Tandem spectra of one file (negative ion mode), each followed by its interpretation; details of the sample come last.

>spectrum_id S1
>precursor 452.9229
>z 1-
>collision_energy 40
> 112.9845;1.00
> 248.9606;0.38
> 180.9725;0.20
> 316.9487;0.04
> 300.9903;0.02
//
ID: Reads as inorganic or metal-containing ion. Estimated probability 0.80. RT = 643 s

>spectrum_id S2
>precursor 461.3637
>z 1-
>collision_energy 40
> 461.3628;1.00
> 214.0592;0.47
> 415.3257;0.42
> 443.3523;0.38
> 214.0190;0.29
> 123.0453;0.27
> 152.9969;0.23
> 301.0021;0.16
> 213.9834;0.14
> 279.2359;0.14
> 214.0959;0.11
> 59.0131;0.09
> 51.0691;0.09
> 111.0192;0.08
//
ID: Ion formula probably C29H49O4-. The spectrum may be mixed. RT = 642 s

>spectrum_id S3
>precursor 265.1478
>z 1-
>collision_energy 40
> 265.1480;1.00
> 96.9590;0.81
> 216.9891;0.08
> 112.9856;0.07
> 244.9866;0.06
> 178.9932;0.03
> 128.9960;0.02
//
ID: Tentative formulas, best first: C12H25O4S- (41% of fragment height). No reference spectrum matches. RT = 642 s

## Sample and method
Sample origin: Triticum aestivum
Acquired on: Thermo Q Exactive HF-X Orbitrap
This injection: material: grain; extract: 80% methanol; strain: Zhengmai 7698; method: negative polarity, C18; chromatography: Reversed phase; Thermo Hypersil GOLD C18 (100 x 2.1mm, 1.9um); cultivar: ZM7698
Dataset: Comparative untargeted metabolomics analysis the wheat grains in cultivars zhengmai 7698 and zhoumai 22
